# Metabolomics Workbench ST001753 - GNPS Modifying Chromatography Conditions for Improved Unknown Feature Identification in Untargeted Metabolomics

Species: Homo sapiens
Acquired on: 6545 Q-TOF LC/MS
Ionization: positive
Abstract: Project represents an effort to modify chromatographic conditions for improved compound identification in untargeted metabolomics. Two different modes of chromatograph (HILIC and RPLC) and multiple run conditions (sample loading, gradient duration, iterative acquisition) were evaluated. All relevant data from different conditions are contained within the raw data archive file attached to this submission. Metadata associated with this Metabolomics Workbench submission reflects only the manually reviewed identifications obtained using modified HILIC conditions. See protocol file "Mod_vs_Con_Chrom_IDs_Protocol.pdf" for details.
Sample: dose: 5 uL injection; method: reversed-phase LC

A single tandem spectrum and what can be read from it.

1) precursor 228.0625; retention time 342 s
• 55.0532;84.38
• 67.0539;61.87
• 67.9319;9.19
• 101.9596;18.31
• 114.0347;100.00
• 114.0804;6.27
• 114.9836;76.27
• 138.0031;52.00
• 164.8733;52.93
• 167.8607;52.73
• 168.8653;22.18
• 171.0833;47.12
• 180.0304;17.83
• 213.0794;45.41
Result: Low-mass fragments fit 67.0539 C5H7+, 55.0532 C4H7+.
